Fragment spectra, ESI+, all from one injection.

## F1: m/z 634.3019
[76.0226,130] C2H6NS+
[116.0177,110]
[162.0221,273] C5H8NO3S+
[179.0514,234]
[212.1139,118] C7H18NO6+
[231.0439,142]
[233.0591,165]
[285.1263,447]
[291.1946,173] C18H27O3+
[309.2112,89] C15H33O4S+
[323.1685,134]
[348.1999,146]
[349.1917,120]
[366.2099,216] C20H32NO3S+
[367.2053,155]
[368.2055,85] C19H30NO6+
[384.2270,94]
[469.2375,270]
[470.2493,79]
[487.2479,999] C23H39N2O7S+ loss of C5H9NO4
[488.2522,282]
[489.2583,88]
Call: Likely formula C28H47N3O11S ([M+H]+, ion C28H48N3O11S+). Confidence 0.76. Retention time: 3.4 min.
Possible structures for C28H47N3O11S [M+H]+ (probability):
CCCCCC(O)C=CC1C(SCC(NC(=O)CCC(N)C(=O)O)C(=O)NCC(=O)O)CC(O)C1CC(O)CCC(=O)O (in silico): 0.15
not listed: 0.85

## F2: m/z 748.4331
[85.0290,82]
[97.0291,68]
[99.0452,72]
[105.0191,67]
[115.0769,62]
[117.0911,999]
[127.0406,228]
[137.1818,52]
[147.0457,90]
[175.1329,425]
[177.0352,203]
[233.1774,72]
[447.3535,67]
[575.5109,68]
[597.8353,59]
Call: Fragments with one fitting formula: 105.0191 C3H5O4+, 97.0291 C5H5O2+, 85.0290 C4H5O2+. Retention time: 3.5 min.

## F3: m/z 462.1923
[107.0493,309] C7H7O+
[121.0650,454] C8H9O+
[131.0505,99]
[133.0656,77] C9H9O+
[201.0544,205] C12H9O3+
[235.0791,102]
[247.0796,113]
[257.0638,172]
[264.0776,66]
[265.0890,100]
[267.1051,150] C20H13N+•
[275.0721,52] C18H11O3+ loss of C9H17NO3
[277.0851,188] C18H13O3+ loss of C9H15NO3
[289.0851,207] C19H13O3+ loss of C8H15NO3
[295.0958,999] C18H15O4+ loss of C9H13NO2
[296.1003,223]
[307.0955,500] C19H15O4+ loss of C8H13NO2
[308.1046,153] C19H16O4+•
[325.1124,119]
[432.1814,233] C26H26NO5+ loss of CH2O
[433.1905,132] C26H27NO5+•
[462.1902,185] precursor
Call: Likely formula C27H27NO6 ([M+H]+, ion C27H28NO6+). Class: 2-arylbenzofuran flavonoids. Confidence 0.90. Retention time: 3.5 min.
Possible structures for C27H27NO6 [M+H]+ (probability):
COc1cc(C=CC(=O)NCCc2ccc(O)cc2)cc2c1OC(c1ccc(O)cc1)C2CO (in silico): 0.15
not listed: 0.85

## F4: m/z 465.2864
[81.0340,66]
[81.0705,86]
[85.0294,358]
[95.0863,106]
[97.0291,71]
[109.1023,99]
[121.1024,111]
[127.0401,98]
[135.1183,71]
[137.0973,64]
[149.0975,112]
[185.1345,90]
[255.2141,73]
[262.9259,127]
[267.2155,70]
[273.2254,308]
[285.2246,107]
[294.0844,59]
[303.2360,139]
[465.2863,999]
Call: Ion formula probably C26H41O7+. Retention time: 3.5 min.

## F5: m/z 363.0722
[90.9773,43]
[123.0077,315]
[141.0183,203] C6H5O4+
[145.0285,386] C9H5O2+
[149.0252,64]
[169.0133,833] C7H5O5+ loss of C10H10O4
[170.0186,62]
[177.0547,999] C10H9O3+ loss of C7H6O6
[178.0580,122]
Call: Likely formula C17H14O9 ([M+H]+, ion C17H15O9+). Confidence 0.81. Retention time: 3.5 min.

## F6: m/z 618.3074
[79.0970,38]
[81.0705,53] C6H9+
[95.0299,45]
[103.0403,203]
[136.0380,46]
[145.0624,102]
[151.1027,65]
[151.1118,330] C10H15O+
[177.0347,51]
[231.0461,101]
[244.9584,46]
[293.2101,431] C18H29O3+
[294.2169,92] C16H28N3O2+
[350.2206,185] C19H30N2O4+•
[453.2419,999]
[454.2433,363]
[471.2614,307]
Call: Ion formula probably C28H48N3O10S+. Confidence 0.67. Retention time: 3.6 min.
Possible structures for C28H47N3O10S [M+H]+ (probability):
CCCCCC(O)C(C=CC(=O)CCCCCCCC(=O)O)SCC(NC(=O)CCC(N)C(=O)O)C(=O)NCC(=O)O (in silico): 0.13
not listed: 0.87

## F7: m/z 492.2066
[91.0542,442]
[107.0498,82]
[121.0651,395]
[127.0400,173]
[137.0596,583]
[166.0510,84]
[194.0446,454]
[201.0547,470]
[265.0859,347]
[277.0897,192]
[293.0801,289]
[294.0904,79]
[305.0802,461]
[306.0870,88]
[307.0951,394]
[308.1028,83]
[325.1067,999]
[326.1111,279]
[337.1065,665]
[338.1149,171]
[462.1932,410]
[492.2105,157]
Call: Fragments with one fitting formula: 127.0400 C6H7O3+, 121.0651 C8H9O+, 107.0498 C7H7O+, 91.0542 C7H7+. Often a marker: 91.0542 (benzyl or tropylium); isomers are possible. Retention time: 3.6 min.

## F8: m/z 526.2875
[83.0857,474] C6H11+
[84.0811,66]
[85.0285,557] C4H5O2+
[97.0292,105] C5H5O2+
[99.0449,71] C5H7O2+
[102.0924,384]
[103.0390,999] C4H7O3+
[103.0764,101] C5H11O2+
[109.0296,116]
[127.0394,844] C6H7O3+
[140.0702,257]
[145.0496,766] C6H9O4+
[163.0603,735] C6H11O5+
[185.1559,122]
[202.1090,102]
[203.1642,405] C11H23O3+
[204.1702,94]
[271.0845,90]
[375.1585,133]
[399.2447,91]
[447.3484,87]
[509.6710,80]
Call: Ion formula probably C23H44NO12+. Confidence 0.83. Retention time: 3.6 min.

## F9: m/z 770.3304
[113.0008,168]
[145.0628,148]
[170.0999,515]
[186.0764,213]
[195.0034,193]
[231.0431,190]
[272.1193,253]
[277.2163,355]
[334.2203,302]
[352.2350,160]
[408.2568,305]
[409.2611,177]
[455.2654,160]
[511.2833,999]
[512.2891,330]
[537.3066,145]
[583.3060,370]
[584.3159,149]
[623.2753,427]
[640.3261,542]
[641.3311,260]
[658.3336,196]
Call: No annotation. Retention time: 3.7 min.

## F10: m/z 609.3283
[81.0866,49]
[85.0284,396] C4H5O2+
[85.1015,45] C6H13+
[97.0290,100] C5H5O2+
[99.0446,176] C5H7O2+
[103.0388,393] C4H7O3+
[109.0299,57]
[127.0389,769] C6H7O3+
[145.0498,331] C6H9O4+
[163.0623,253]
[259.2944,46]
[285.2244,174]
[303.2314,999] C20H31O2+
[304.2390,226] C20H32O2+•
[340.3313,53]
[590.7914,56]
Call: Ion formula probably C32H49O11+. This scan alone may not settle the call. Confidence 0.87. Retention time: 3.7 min.

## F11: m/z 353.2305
[87.0804,11] C5H11O+
[90.9774,11]
[107.0501,11] C7H7O+
[119.0504,17]
[121.0656,18] C8H9O+
[147.0442,222] C9H7O2+
[148.0885,15]
[191.2068,8]
[202.1091,13]
[230.1401,152]
[231.1452,21]
[255.8861,11]
[265.0035,10]
[295.6995,8]
[308.9043,61]
[321.0787,12]
[353.2299,999] precursor
Call: Ion formula probably C20H33O5+. This scan alone may not settle the call. Confidence 0.77. Retention time: 3.8 min.

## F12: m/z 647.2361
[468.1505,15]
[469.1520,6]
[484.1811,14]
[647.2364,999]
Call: [M+Na]+ of C36H36N2O8; probably Grossamide or its isomer, COc1cc(C2Oc3c(OC)cc(C=CC(=O)NCCc4ccc(O)cc4)cc3C2C(=O)NCCc2ccc(O)cc2)ccc1O or a near isomer. Class: 2-arylbenzofuran flavonoids. This ion alone may not settle the call. Confidence 0.86. Retention time: 3.8 min.

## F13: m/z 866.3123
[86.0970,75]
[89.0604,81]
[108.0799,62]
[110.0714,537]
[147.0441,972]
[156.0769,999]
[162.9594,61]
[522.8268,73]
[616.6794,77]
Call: Fragments with one fitting formula: 89.0604 C4H9O2+, 86.0970 C5H12N+. Retention time: 3.8 min.

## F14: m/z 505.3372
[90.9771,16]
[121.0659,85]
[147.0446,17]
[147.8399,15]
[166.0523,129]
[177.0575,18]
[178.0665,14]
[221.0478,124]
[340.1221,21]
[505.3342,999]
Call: Ion formula probably C24H50NaO9+. This ion alone may not settle the call. Retention time: 3.8 min.

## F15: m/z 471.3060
[90.9773,44]
[102.0914,999] C5H12NO+
[107.9757,42]
[123.1177,73] C9H15+
[274.7668,46]
[278.9024,49]
[340.9224,55]
[359.2958,57]
[471.3053,469] precursor
Call: Likely formula C24H42N2O7 ([M+H]+, ion C24H43N2O7+). This scan alone may not settle the call. Confidence 0.74. Retention time: 3.9 min.

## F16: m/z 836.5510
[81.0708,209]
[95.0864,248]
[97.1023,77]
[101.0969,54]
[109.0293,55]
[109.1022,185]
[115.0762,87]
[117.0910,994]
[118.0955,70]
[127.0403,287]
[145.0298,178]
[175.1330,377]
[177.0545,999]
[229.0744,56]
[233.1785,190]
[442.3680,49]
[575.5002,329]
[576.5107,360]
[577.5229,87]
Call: Fragments with one fitting formula: 115.0762 C6H11O2+, 109.1022 C8H13+, 109.0293 C6H5O2+, 101.0969 C6H13O+, 97.1023 C7H13+, 95.0864 C7H11+, 81.0708 C6H9+. Retention time: 4.0 min.

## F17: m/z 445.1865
[105.0704,32]
[111.0451,44] C6H7O2+
[119.0855,999] C9H11+
[120.0901,102]
[133.0648,739] C9H9O+
[135.0815,49] C9H11O+
[149.0607,77] C9H9O2+
[279.1260,32]
Call: Likely formula C24H28O8 ([M+H]+, ion C24H29O8+). Confidence 0.75. Retention time: 4.0 min.

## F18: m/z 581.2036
[91.0550,32]
[93.0344,55] C6H5O+
[106.0421,30]
[119.0504,122]
[121.0657,47] C8H9O+
[147.0440,999] C9H7O2+
[148.0488,47]
[149.0598,290] C9H9O2+
[153.0930,128]
[165.0920,45] C10H13O2+
[167.0723,122]
[177.0572,151]
[181.0513,96]
[181.0884,168]
[207.0681,34]
[207.1036,46]
[209.0811,409] C11H13O4+
[383.1541,45]
[385.1333,39]
[417.1629,149]
[499.9412,33]
Call: Ion formula probably C31H33O11+. Confidence 0.51. Retention time: 4.1 min.

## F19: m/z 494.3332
[81.0705,37]
[85.0292,74] C4H5O2+
[90.0551,150] C3H8NO2+
[102.0558,65] C4H8NO2+
[123.1177,32]
[132.0668,31]
[296.2628,91]
[314.2679,508] C18H36NO3+ loss of C6H12O6
[315.2771,87]
[332.2791,999] C18H38NO4+ loss of C6H10O5
[333.2822,221]
[356.2860,37]
[374.2959,74]
[494.3336,562] precursor
Call: Likely formula C24H47NO9 ([M+H]+, ion C24H48NO9+). Confidence 0.86. Retention time: 4.2 min.

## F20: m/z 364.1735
[82.9467,13]
[84.0816,13]
[126.0529,26] C4H9NNaO2+
[133.0907,16]
[145.1025,16]
[149.0244,17] C8H5O3+
[162.1279,260] C11H16N+
[163.1321,20]
[240.2336,39]
[244.1328,47] C15H18NO2+ loss of C2H9NaO4
[262.2151,41]
[291.9239,17]
[304.1510,362] C15H23NNaO4+ loss of C2H4O2
[305.1586,66] C15H24NNaO4+•
[307.2726,35]
[364.1731,999] precursor
Call: Likely formula C17H27NO6 ([M+Na]+, ion C17H27NNaO6+). Confidence 0.70. Retention time: 4.2 min.

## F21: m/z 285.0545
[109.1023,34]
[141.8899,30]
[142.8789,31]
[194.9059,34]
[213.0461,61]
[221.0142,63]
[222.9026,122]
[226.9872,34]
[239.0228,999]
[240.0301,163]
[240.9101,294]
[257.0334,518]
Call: Likely metal adduct ion. Confidence 0.52. Retention time: 4.3 min.

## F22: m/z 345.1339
[80.9480,301]
[83.0497,43] C5H7O+
[90.9771,72]
[102.0923,58]
[123.1168,272] C9H15+
[131.0506,188]
[187.9263,39]
[191.0729,198]
[202.1095,75]
[220.9370,41]
[253.0881,41]
[262.2595,44]
[267.1052,53]
[278.8978,57]
[285.1139,63] C17H17O4+ loss of C2H4O2
[295.1006,170]
[299.0937,84]
[313.0742,73]
[313.1062,999] C18H17O5+ loss of CH4O
[314.1125,288]
[333.7613,43]
[345.1385,160]
Call: Composition C19H21O6+; not identified further. This scan alone may not settle the call. Confidence 0.96. Retention time: 4.3 min.

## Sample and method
Source: Zea mays with Bacillus subtilis
Acquired on: Q-Exactive
Preparation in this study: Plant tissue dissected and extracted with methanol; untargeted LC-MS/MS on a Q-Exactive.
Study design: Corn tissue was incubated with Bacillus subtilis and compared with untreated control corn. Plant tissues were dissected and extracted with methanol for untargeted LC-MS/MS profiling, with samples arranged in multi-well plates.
Treatment: Bacillus subtilis inoculation
Material: corn plant tissue
Extract: methanol
Title: Corn-Bacillus Interaction V
Accession: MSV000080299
